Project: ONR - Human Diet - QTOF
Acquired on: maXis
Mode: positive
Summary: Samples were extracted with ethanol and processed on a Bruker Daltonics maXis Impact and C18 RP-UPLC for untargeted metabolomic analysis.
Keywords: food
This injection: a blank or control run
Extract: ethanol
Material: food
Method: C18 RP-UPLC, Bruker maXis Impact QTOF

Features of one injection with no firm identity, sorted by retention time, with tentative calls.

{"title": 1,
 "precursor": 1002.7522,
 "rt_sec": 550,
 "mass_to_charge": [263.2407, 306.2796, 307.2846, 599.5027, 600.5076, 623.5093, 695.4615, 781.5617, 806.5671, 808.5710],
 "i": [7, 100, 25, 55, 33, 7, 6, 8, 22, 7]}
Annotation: Ion C59H105NO9P+, likely [M+H]+ of C59H104NO9P; structure open. Class: Glycerophospholipids. Estimated probability 0.90.
Peak formulas, by exact mass: 806.5671 = C46H81NO8P+; 599.5027 = C39H67O4+; 306.2796 = C20H36NO+
Ranked candidates for C59H104NO9P [M+H]+: CCCCCC=CCC=CCCCCCCCC(=O)NCCOP(=O)(O)OCC(COC(=O)CCCCCCCC=CCC=CCCCCC)OC(=O)CCCCCCCC=CCC=CCCCCC, p=0.30; CCCC=CCC=CCCCCCCCC(=O)OCC(COP(=O)(O)OCCNC(=O)CCCCCCCC=CCC=CCCCCC)OC(=O)CCCCCCCCCC=CCC=CCCCCC, p=0.06; other, p=0.64

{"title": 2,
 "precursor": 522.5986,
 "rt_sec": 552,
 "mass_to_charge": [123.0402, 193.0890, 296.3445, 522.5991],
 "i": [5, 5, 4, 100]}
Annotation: Ion formula probably C36H76N+.

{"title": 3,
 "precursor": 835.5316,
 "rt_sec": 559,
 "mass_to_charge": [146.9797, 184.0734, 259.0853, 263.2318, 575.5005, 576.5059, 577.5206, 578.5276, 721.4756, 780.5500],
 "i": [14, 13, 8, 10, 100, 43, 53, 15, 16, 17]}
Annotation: Composition C43H80O13P+; not identified further.

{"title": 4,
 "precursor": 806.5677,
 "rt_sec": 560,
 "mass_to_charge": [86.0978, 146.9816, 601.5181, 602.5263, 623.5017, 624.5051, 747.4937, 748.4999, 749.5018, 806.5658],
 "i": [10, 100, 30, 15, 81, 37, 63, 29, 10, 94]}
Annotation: Ion formula probably C44H82NNaO8P+. Class: Glycerophospholipids. Estimated probability 0.74.
Peak formulas, by exact mass: 806.5658 = precursor; 747.4937 = C41H73NaO8P+ (loss of C3H9N); 146.9816 = C2H5NaO4P+

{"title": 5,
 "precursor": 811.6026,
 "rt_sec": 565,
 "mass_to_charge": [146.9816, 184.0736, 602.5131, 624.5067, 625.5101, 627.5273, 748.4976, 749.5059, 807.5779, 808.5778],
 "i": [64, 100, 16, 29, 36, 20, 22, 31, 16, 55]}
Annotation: Ion formula probably C46H85NO8P+. The selected precursor is its M+1 isotope peak.

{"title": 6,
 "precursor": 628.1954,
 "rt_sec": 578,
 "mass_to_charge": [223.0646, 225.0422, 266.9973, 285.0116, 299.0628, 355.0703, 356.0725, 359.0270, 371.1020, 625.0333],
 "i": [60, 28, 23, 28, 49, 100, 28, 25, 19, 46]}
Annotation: Likely siloxane background ion. Estimated probability 0.95.

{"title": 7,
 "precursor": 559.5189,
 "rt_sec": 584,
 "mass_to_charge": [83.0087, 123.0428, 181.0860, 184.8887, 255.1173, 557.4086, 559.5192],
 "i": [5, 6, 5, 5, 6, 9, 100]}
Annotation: Composition C34H68N2NaO2+; not identified further. This ion alone may not settle the call.

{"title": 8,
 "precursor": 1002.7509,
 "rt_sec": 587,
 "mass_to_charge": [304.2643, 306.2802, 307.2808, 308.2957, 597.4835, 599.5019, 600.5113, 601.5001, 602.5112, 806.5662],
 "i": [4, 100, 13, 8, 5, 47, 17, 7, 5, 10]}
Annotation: Ion C59H105NO9P+, likely [M+H]+ of C59H104NO9P; structure open. Class: Glycerophospholipids. Estimated probability 0.91.
Peak formulas, by exact mass: 601.5001 = C42H65O2+; 600.5113 = C35H71NO4P+; 599.5019 = C39H67O4+; 597.4835 = C32H70O7P+; 308.2957 = C20H38NO+; 306.2802 = C20H36NO+; 304.2643 = C20H34NO+
Ranked candidates for C59H104NO9P [M+H]+: CCCCCC=CCC=CCCCCCCCC(=O)NCCOP(=O)(O)OCC(COC(=O)CCCCCCCC=CCC=CCCCCC)OC(=O)CCCCCCCC=CCC=CCCCCC, p=0.30; CCCC=CCC=CCCCCCCCC(=O)OCC(COP(=O)(O)OCCNC(=O)CCCCCCCC=CCC=CCCCCC)OC(=O)CCCCCCCCCC=CCC=CCCCCC, p=0.06; other, p=0.64
